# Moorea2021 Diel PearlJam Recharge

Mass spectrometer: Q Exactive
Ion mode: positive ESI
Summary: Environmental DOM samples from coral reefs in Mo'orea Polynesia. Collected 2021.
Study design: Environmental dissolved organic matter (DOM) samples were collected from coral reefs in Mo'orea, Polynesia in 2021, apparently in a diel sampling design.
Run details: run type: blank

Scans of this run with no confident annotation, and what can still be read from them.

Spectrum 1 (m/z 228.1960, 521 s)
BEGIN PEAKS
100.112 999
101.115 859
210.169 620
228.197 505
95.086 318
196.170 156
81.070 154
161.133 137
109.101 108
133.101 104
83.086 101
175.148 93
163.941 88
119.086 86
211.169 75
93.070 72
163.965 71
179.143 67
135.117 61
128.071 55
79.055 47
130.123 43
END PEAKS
Ion C13H26NO2+, likely [M+H]+ of C13H25NO2; structure open. (p = 0.89).
Assigned peaks: 79.055 C6H7+; 81.070 C6H9+; 83.086 C6H11+; 93.070 C7H9+; 95.086 C7H11+; 100.112 C6H14N+; 109.101 C8H13+; 119.086 C9H11+; 128.071 C6H10NO2+; 130.123 C7H16NO+ (loss of C6H10O); 133.101 C10H13+ (loss of C3H13NO2); 135.117 C10H15+ (loss of C3H11NO2); 161.133 C12H17+ (loss of CH9NO2); 175.148 C13H19+ (loss of 2 H2O + NH3); 179.143 C12H19O+ (loss of CH7NO); 196.170 C12H22NO+ (loss of CH4O); 228.197 C13H26NO2+ (precursor)

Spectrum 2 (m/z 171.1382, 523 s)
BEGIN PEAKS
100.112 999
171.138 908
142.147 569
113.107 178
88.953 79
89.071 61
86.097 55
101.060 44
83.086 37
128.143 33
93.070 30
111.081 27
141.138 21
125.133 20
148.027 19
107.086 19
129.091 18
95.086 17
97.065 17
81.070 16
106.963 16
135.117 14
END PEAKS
Ion C10H19O2+, likely [M+H]+ of C10H18O2; structure open. Much of the strong signal is not assigned to this ion.

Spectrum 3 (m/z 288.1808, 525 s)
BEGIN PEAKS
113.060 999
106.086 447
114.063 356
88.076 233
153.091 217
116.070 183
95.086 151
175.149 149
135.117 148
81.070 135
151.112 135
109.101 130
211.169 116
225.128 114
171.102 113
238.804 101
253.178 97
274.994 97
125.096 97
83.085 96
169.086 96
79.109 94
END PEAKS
Tentative composition C14H26NO5+. (p = 0.77).
Assigned peaks: 81.070 C6H9+; 83.085 C6H11+; 88.076 C4H10NO+; 95.086 C7H11+; 106.086 C4H12NO2+; 109.101 C8H13+; 113.060 C6H9O2+; 116.070 C5H10NO2+; 125.096 C8H13O+; 135.117 C10H15+; 151.112 C10H15O+; 153.091 C9H13O2+; 169.086 C9H13O3+; 171.102 C9H15O3+; 175.149 C13H19+; 211.169 C13H23O2+ (loss of CH3NO3)

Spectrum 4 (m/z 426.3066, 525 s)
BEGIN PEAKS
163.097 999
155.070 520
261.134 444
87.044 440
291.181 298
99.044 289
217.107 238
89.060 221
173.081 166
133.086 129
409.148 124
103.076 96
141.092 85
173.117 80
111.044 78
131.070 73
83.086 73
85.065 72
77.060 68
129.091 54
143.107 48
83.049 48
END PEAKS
Ion C20H44NO8+, likely [M+NH4]+ of C20H40O8; structure open. A better scan would help confirm this. (p = 0.75).
Assigned peaks: 77.060 C3H9O2+; 83.049 C5H7O+; 83.086 C6H11+; 85.065 C5H9O+; 87.044 C4H7O2+; 89.060 C4H9O2+; 99.044 C5H7O2+; 103.076 C5H11O2+; 111.044 C6H7O2+; 129.091 C7H13O2+; 131.070 C6H11O3+; 133.086 C6H13O3+; 141.092 C8H13O2+; 143.107 C8H15O2+; 155.070 C8H11O3+; 163.097 C7H15O4+; 173.081 C8H13O4+; 173.117 C9H17O3+; 217.107 C10H17O5+

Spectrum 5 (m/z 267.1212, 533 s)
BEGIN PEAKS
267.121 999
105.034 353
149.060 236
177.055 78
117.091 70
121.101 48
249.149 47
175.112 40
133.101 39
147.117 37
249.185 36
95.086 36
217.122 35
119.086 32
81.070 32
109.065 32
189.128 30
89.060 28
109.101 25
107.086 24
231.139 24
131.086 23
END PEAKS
Small ions: 147.117 C11H15+, 133.101 C10H13+, 131.086 C10H11+, 121.101 C9H13+, 119.086 C9H11+, 117.091 C6H13O2+, 109.101 C8H13+, 109.065 C7H9O+, 107.086 C8H11+, 95.086 C7H11+, 89.060 C4H9O2+, 81.070 C6H9+.

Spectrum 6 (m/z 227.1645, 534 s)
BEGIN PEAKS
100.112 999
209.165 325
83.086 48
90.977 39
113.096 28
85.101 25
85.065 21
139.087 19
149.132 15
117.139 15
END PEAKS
Ion formula C13H23O3+; adduct and structure open. A better scan would help confirm this. Much of the strong signal is not assigned to this ion.

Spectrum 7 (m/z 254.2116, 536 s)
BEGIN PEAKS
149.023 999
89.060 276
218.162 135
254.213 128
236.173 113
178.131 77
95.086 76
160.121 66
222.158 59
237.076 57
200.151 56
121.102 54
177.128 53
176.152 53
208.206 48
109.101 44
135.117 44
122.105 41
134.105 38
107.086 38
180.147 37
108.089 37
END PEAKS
Ion formula C15H28NO2+; adduct and structure open. A better scan would help confirm this. Much of the strong signal is not assigned to this ion.

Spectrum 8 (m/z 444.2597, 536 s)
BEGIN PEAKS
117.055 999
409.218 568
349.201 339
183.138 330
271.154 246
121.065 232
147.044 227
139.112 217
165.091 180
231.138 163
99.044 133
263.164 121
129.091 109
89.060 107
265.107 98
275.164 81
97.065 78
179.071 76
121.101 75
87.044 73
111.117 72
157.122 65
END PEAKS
Tentative composition C22H38NO8+. (p = 0.72).
Assigned peaks: 87.044 C4H7O2+; 89.060 C4H9O2+; 97.065 C6H9O+; 99.044 C5H7O2+; 111.117 C8H15+; 117.055 C5H9O3+; 121.065 C8H9O+; 121.101 C9H13+; 129.091 C7H13O2+; 139.112 C9H15O+; 147.044 C9H7O2+; 157.122 C9H17O2+; 165.091 C10H13O2+; 179.071 C10H11O3+; 183.138 C11H19O2+; 231.138 C15H19O2+; 263.164 C16H23O3+; 271.154 C14H23O5+; 349.201 C20H29O5+ (loss of C2H9NO3)

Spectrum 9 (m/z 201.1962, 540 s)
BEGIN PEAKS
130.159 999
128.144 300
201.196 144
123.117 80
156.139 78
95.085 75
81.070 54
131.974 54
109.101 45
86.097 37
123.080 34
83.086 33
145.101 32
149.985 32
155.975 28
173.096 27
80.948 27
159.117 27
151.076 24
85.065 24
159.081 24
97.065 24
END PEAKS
Ion C11H25N2O+, likely [M+H]+ of C11H24N2O; structure open. (p = 0.86).
Assigned peaks: 81.070 C6H9+; 95.085 C7H11+; 109.101 C8H13+ (loss of C3H12N2O); 123.117 C9H15+ (loss of C2H10N2O); 128.144 C8H18N+ (loss of C3H7NO); 130.159 C8H20N+ (loss of C3H5NO); 156.139 C9H18NO+ (loss of C2H7N); 201.196 C11H25N2O+ (precursor)

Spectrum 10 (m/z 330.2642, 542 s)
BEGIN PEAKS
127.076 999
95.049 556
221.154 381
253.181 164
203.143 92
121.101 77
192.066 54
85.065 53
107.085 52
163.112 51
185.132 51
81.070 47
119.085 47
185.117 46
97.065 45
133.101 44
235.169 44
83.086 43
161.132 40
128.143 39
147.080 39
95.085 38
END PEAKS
Ion C18H36NO4+, likely [M+NH4]+ of C18H32O4; structure open. (p = 0.88).
Assigned peaks: 81.070 C6H9+; 83.086 C6H11+; 85.065 C5H9O+; 95.049 C6H7O+; 97.065 C6H9O+; 107.085 C8H11+; 119.085 C9H11+; 121.101 C9H13+; 127.076 C7H11O2+; 133.101 C10H13+; 163.112 C11H15O+; 185.117 C10H17O3+; 235.169 C15H23O2+ (loss of C3H13NO2); 253.181 C15H25O3+ (loss of C3H11NO)

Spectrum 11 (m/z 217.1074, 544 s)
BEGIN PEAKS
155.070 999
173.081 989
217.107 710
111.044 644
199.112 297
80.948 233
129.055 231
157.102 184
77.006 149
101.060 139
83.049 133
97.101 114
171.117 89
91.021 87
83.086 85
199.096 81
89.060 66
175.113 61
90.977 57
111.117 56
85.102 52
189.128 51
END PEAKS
[M+H]+ of C10H16O5; a weak lead is Lactone G (AA-DEG), O=C1CCCCC(=O)OCCOCCO1 or something close to it. (p = 0.59).
Chance of each structure for C10H16O5 [M+H]+: Lactone G (AA-DEG), O=C1CCCCC(=O)OCCOCCO1 41%; something else 59%
Assigned peaks: 83.049 C5H7O+; 83.086 C6H11+; 85.102 C6H13+; 89.060 C4H9O2+; 97.101 C7H13+; 101.060 C5H9O2+; 111.044 C6H7O2+; 111.117 C8H15+; 129.055 C6H9O3+ (loss of C4H8O2); 155.070 C8H11O3+ (loss of C2H6O2); 173.081 C8H13O4+ (loss of C2H4O); 199.096 C10H15O4+ (loss of H2O); 217.107 C10H17O5+ (precursor)

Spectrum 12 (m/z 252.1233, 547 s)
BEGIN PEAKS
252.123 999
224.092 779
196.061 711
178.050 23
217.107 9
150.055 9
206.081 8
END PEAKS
Likely CCOC(=O)c1cc(C(=O)OCC)c(C)nc1C (C13H17NO4, [M+H]+). (p = 0.73).
Chance of each structure for C13H17NO4 [M+H]+: CCOC(=O)c1cc(C(=O)OCC)c(C)nc1C 73%; diethyl 2-ethylpyridine-3,5-dicarboxylate, CCOC(=O)c1cnc(CC)c(C(=O)OCC)c1 8%; something else 19%
Assigned peaks: 196.061 C9H10NO4+ (loss of C4H8); 224.092 C11H14NO4+ (loss of C2H4); 252.123 C13H18NO4+ (precursor)

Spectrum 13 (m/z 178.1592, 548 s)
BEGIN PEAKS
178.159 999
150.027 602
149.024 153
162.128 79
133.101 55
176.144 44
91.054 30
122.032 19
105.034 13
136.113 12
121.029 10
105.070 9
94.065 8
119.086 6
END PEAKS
Ion formula C12H20N+; adduct and structure open.

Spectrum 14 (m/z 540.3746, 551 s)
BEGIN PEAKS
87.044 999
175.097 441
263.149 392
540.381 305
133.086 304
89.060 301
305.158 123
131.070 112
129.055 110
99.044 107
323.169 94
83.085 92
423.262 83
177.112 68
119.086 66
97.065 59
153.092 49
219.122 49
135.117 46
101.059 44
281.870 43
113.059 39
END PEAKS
Ion C26H54NO10+, likely [M+NH4]+ of C26H50O10; structure open. (p = 0.89).
Assigned peaks: 83.085 C6H11+; 87.044 C4H7O2+; 89.060 C4H9O2+; 97.065 C6H9O+; 99.044 C5H7O2+; 101.059 C5H9O2+; 119.086 C9H11+; 129.055 C6H9O3+; 131.070 C6H11O3+; 133.086 C6H13O3+; 135.117 C10H15+; 153.092 C9H13O2+; 175.097 C8H15O4+; 177.112 C8H17O4+; 219.122 C10H19O5+; 263.149 C12H23O6+; 323.169 C14H27O8+; 540.381 C26H54NO10+ (precursor)

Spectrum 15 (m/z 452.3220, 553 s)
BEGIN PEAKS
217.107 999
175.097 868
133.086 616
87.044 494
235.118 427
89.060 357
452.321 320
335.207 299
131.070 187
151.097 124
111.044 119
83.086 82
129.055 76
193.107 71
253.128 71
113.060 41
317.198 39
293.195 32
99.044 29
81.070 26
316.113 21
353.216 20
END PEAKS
Ion C22H46NO8+, likely [M+NH4]+ of C22H42O8; structure open. (p = 0.86).
Assigned peaks: 83.086 C6H11+; 87.044 C4H7O2+; 89.060 C4H9O2+; 111.044 C6H7O2+; 113.060 C6H9O2+; 129.055 C6H9O3+; 131.070 C6H11O3+; 133.086 C6H13O3+; 151.097 C6H15O4+; 175.097 C8H15O4+; 193.107 C8H17O5+; 217.107 C10H17O5+; 235.118 C10H19O6+; 253.128 C10H21O7+; 335.207 C16H31O7+; 452.321 C22H46NO8+ (precursor)
